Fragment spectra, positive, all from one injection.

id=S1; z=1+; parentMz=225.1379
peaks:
100.1127 : 2
132.0810 : 5 [C9H10N+ (C6H7N lost)]
166.0649 : 6 [C12H8N+ (C3H9N lost)]
169.0880 : 14 [C12H11N+•]
183.0919 : 14 [C12H11N2+ (C3H6 lost)]
207.9762 : 3
207.9962 : 3
208.1122 : 3 [C15H14N+ (NH3 lost)]
210.1160 : 2 [C14H14N2+•]
225.1382 : 100 [precursor]
//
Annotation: Ion C15H17N2+, likely [M+H]+ of C15H16N2; structure open. Eluted at 7.1 min.

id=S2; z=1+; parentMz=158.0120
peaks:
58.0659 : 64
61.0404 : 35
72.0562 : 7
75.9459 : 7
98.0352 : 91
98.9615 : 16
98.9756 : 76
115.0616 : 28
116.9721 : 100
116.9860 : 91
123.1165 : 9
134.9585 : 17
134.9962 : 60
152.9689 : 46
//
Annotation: Reads as inorganic or metal-containing ion. Eluted at 7.1 min.

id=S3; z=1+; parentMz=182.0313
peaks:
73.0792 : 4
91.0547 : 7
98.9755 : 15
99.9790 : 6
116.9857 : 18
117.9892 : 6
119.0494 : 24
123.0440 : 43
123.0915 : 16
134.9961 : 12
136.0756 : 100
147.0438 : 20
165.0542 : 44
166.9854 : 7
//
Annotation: Unassigned. Eluted at 7.2 min.

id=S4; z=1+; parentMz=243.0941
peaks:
123.0529 : 59 [C4H8N2NaO+]
143.0312 : 35 [C4H8NaO4+]
165.0633 : 4 [C6H10N2NaO2+ (C2H6O3 lost)]
243.0950 : 100 [precursor]
//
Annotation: [M+Na]+ of C8H16N2O5, probably 2-acetamido-2-deoxy-beta-d-glucosylamine, CC(=O)NC1C(N)OC(CO)C(O)C1O. Class: Organooxygen compounds. Eluted at 7.3 min.
Ranked candidates for C8H16N2O5 [M+Na]+: 2-acetamido-2-deoxy-beta-d-glucosylamine, CC(=O)NC1C(N)OC(CO)C(O)C1O, p=0.77; CC(=O)NC1OC(CO)C(O)C(O)C1N, p=0.05; other, p=0.18

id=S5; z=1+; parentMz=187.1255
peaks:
83.0862 : 23 [C6H11+]
88.0219 : 100 [C3H6NS+ (C6H13N lost)]
130.9382 : 4
145.9660 : 6
161.9310 : 4
163.9766 : 6
187.1259 : 40 [precursor]
//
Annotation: Tentatively 3-cyclohexyl-1,1-dimethylthiourea, CN(C)C(=S)NC1CCCCC1 or a related isomer (C9H18N2S, [M+H]+). Eluted at 7.3 min.
Ranked candidates for C9H18N2S [M+H]+: 3-cyclohexyl-1,1-dimethylthiourea, CN(C)C(=S)NC1CCCCC1, p=0.43; other, p=0.57

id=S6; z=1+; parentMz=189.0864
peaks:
84.0449 : 25 [C4H6NO+]
84.0810 : 6 [C5H10N+]
130.0497 : 100 [C5H8NO3+ (C2H5NO lost)]
130.0867 : 4
147.0762 : 5 [C5H11N2O3+ (C2H2O lost)]
180.9166 : 4
//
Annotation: [M+H]+ of C7H12N2O4, probably Aceglutamide, CC(=O)NC(CCC(N)=O)C(=O)O. Class: Carboxylic acids and derivatives. Eluted at 7.5 min.
Ranked candidates for C7H12N2O4 [M+H]+: Aceglutamide, CC(=O)NC(CCC(N)=O)C(=O)O, p=0.77; other, p=0.23

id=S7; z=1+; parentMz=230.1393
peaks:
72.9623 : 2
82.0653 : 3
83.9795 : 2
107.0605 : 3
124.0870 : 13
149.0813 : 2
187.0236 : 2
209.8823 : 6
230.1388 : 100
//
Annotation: By mass alone: 124.0870 C6H10N3+, 107.0605 C6H7N2+, 82.0653 C5H8N+. Eluted at 7.5 min.

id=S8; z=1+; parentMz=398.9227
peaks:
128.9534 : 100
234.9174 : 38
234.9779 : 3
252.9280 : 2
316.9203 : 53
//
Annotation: Reads as inorganic or metal-containing ion. Eluted at 7.9 min.

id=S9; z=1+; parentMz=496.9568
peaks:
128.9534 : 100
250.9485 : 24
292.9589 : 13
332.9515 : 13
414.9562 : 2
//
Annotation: Reads as inorganic or metal-containing ion. Eluted at 7.9 min.

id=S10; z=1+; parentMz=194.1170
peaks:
58.0658 : 18 [C3H8N+]
107.0495 : 4 [C7H7O+ (C4H9NO lost)]
135.0439 : 70 [C8H7O2+ (C3H9N lost)]
194.1173 : 100 [precursor]
//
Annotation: Tentatively (4-carboxyphenyl)methyl-trimethylazanium, C[N+](C)(C)Cc1ccc(C(=O)O)cc1 (C11H16NO2, [M]+). Eluted at 8.0 min.
Ranked candidates for C11H16NO2 [M]+: (4-carboxyphenyl)methyl-trimethylazanium, C[N+](C)(C)Cc1ccc(C(=O)O)cc1, p=0.58; (3-carboxyphenyl)methyl-trimethylazanium, C[N+](C)(C)Cc1cccc(C(=O)O)c1, p=0.06; other, p=0.36

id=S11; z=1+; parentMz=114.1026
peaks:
71.0610 : 100 [C3H7N2+ (C2H5N lost)]
72.0814 : 2
73.0473 : 5
91.0577 : 9
114.1022 : 26 [precursor]
//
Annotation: Tentative composition C5H12N3+. Eluted at 8.0 min.

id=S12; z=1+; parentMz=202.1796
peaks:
57.0704 : 1
62.0606 : 11 [C2H8NO+]
72.0814 : 1
84.0810 : 2
85.0653 : 2 [C5H9O+]
98.0202 : 1
102.0916 : 49 [C5H12NO+]
123.1161 : 2 [C9H15+ (C2H9NO2 lost)]
182.1413 : 1
202.1798 : 100 [precursor]
//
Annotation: Tentatively 4-Hydroxy-1-(2-hydroxyethyl)-2,2,6,6-tetramethylpiperidine, CC1(C)CC(O)CC(C)(C)N1CCO or a related isomer (C11H23NO2, [M+H]+). Class: Piperidines. Eluted at 8.1 min.
Ranked candidates for C11H23NO2 [M+H]+: 4-Hydroxy-1-(2-hydroxyethyl)-2,2,6,6-tetramethylpiperidine, CC1(C)CC(O)CC(C)(C)N1CCO, p=0.39; 1-(2-hydroxyethyl)-2,2,5,6-tetramethylpiperidin-4-ol, CC1C(O)CC(C)(C)N(CCO)C1C, p=0.04; 1-(2-hydroxyethyl)-2,2,5,5-tetramethylpiperidin-4-ol, CC1(C)CN(CCO)C(C)(C)CC1O, p=0.04; other, p=0.53

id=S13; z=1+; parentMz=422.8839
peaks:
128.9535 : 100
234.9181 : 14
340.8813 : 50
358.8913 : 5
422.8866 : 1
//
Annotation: Reads as inorganic or metal-containing ion. Eluted at 8.1 min.

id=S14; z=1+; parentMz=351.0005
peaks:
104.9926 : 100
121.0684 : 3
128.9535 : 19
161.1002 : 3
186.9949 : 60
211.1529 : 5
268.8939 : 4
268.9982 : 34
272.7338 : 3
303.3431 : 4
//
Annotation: Probably not a sample metabolite as such: salt cluster ion, C8H12O8Na5+. Eluted at 8.2 min.

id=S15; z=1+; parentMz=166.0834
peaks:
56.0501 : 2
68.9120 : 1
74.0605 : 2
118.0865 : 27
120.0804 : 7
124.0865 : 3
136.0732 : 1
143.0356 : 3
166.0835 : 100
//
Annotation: By mass alone: 124.0865 C6H10N3+, 118.0865 C5H12NO2+, 74.0605 C3H8NO+, 56.0501 C3H6N+. Eluted at 8.2 min.

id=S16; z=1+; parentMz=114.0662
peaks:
71.0610 : 100 [C3H7N2+ (HNCO lost)]
79.0545 : 6
86.0601 : 6
91.0576 : 14
114.0664 : 85 [precursor]
//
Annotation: Tentative composition C4H8N3O+. Another ion of the same compound would help confirm this. Eluted at 8.3 min.

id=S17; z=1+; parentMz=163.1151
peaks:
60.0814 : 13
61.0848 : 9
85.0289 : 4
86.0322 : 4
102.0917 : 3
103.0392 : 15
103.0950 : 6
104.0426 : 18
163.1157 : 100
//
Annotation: Ion formula C7H16NO3+; adduct and structure open. What was isolated is the M+1 isotope of that ion. Eluted at 8.4 min.

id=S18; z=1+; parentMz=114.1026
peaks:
60.0581 : 4
66.0259 : 5
71.0609 : 100 [C3H7N2+ (C2H5N lost)]
73.0470 : 6
79.0548 : 5
91.0575 : 6
114.1021 : 31 [precursor]
//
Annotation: Tentative composition C5H12N3+. Eluted at 8.6 min.

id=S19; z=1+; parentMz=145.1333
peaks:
60.0815 : 100 [C3H10N+ (C4H7NO lost)]
61.0403 : 31
62.9295 : 10
86.0605 : 7 [C4H8NO+ (C3H9N lost)]
103.0872 : 10 [C4H11N2O+ (C3H6 lost)]
121.9660 : 59
145.1336 : 38 [precursor]
//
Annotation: Tentatively 1,3-Dipropan-2-ylurea, CC(C)NC(=O)NC(C)C or a related isomer (C7H16N2O, [M+H]+). Class: Organic carbonic acids and derivatives. Eluted at 8.8 min.
Ranked candidates for C7H16N2O [M+H]+: 1,3-Dipropan-2-ylurea, CC(C)NC(=O)NC(C)C, p=0.50; other, p=0.50

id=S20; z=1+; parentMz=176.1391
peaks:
70.0660 : 7 [C4H8N+]
71.0497 : 45 [C4H7O+]
75.8973 : 6
93.0309 : 5
94.0651 : 7 [C6H8N+ (CH10N2O2 lost)]
117.0541 : 7
130.0974 : 100 [C5H12N3O+ (C2H6O lost)]
134.0809 : 24
//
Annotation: Tentative composition C7H18N3O2+. Eluted at 8.9 min.

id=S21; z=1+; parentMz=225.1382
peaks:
56.9068 : 1
132.0806 : 3 [C9H10N+ (C6H7N lost)]
166.0643 : 7
169.0889 : 11 [C12H11N+•]
183.0918 : 18 [C12H11N2+ (C3H6 lost)]
184.1118 : 2 [C13H14N+ (C2H3N lost)]
208.1130 : 2 [C15H14N+ (NH3 lost)]
210.1144 : 2
211.0285 : 2
211.0484 : 1
225.1383 : 100 [precursor]
//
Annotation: Ion C15H17N2+, likely [M+H]+ of C15H16N2; structure open. Eluted at 8.9 min.

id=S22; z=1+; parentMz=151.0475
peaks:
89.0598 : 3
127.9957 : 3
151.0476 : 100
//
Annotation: Ion formula C5H8N2NaO2+; adduct and structure open. Another ion of the same compound would help confirm this. Eluted at 9.0 min.

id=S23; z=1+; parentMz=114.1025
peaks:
71.0609 : 100 [C3H7N2+ (C2H5N lost)]
73.0473 : 4
91.0577 : 5
92.9595 : 2
96.0811 : 3
105.0223 : 3
114.1023 : 26 [precursor]
//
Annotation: Tentative composition C5H12N3+. Eluted at 9.1 min.

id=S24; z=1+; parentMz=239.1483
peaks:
62.0454 : 6
89.0602 : 100 [C4H9O2+]
133.0860 : 38 [C6H13O3+]
143.9985 : 7
167.9037 : 6
239.1474 : 6 [precursor]
//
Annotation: Tentatively pentaethylene glycol, OCCOCCOCCOCCOCCO (C10H22O6, [M+H]+). Class: Organooxygen compounds. Eluted at 9.2 min.
Ranked candidates for C10H22O6 [M+H]+: pentaethylene glycol, OCCOCCOCCOCCOCCO, p=0.65; other, p=0.35

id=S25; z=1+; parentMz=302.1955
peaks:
53.9742 : 3
59.9872 : 3
81.0703 : 8 [C6H9+]
102.0917 : 100 [C5H12NO+]
123.1166 : 23 [C9H15+]
204.1414 : 3
302.1962 : 80 [precursor]
//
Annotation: Tentatively CC1(C)CC(OC(=O)CCC(=O)O)CC(C)(C)N1CCO or a related isomer (C15H27NO5, [M+H]+). Eluted at 9.3 min.
Ranked candidates for C15H27NO5 [M+H]+: CC1(C)CC(OC(=O)CCC(=O)O)CC(C)(C)N1CCO, p=0.38; CC1(C)CC(O)CC(C)(C)N1CCOC(=O)CCC(=O)O, p=0.05; CCON1C(C)(C)CC(OC(=O)CCC(=O)O)CC1(C)C, p=0.04; CC(O)N1C(C)(C)CC(OC(=O)CCC(=O)O)CC1(C)C, p=0.03; other, p=0.50

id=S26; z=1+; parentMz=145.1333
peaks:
55.0045 : 4
60.0814 : 100 [C3H10N+ (C4H7NO lost)]
61.0402 : 19
62.9296 : 19
82.0654 : 8 [C5H8N+ (C2H9NO lost)]
103.0868 : 17 [C4H11N2O+ (C3H6 lost)]
110.0602 : 7
121.9661 : 61
145.1339 : 44 [precursor]
//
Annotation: Tentatively 1,3-Dipropan-2-ylurea, CC(C)NC(=O)NC(C)C or a related isomer (C7H16N2O, [M+H]+). Class: Organic carbonic acids and derivatives. Eluted at 9.4 min.
Ranked candidates for C7H16N2O [M+H]+: 1,3-Dipropan-2-ylurea, CC(C)NC(=O)NC(C)C, p=0.50; other, p=0.50

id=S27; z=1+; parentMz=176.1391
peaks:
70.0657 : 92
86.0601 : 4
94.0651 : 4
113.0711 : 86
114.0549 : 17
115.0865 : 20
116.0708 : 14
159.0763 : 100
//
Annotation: By mass alone: 116.0708 C5H10NO2+, 115.0865 C5H11N2O+, 70.0657 C4H8N+. Possible markers: 70.0657 (proline immonium). Eluted at 9.6 min.

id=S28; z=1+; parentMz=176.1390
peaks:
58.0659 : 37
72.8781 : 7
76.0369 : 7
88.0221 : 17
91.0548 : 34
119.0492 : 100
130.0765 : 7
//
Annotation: By mass alone: 58.0659 C3H8N+. Eluted at 9.9 min.

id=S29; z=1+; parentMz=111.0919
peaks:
51.9621 : 1
67.0296 : 2 [C3H3N2+ (C3H8 lost)]
69.0453 : 2 [C3H5N2+ (C3H6 lost)]
70.0406 : 32
70.0657 : 16 [C4H8N+ (C2H3N lost)]
82.0531 : 7
83.0608 : 16 [C4H7N2+ (C2H4 lost)]
94.0405 : 2
96.0687 : 5
111.0919 : 100 [precursor]
//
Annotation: Tentative composition C6H11N2+. Eluted at 10.1 min.

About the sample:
Source: Homo sapiens
MS platform: Q-Exactive HF
Treatment: after mindfulness training
Time: after training
Dataset: Metabolomic and lipidomic analysis of mindfulness treatment
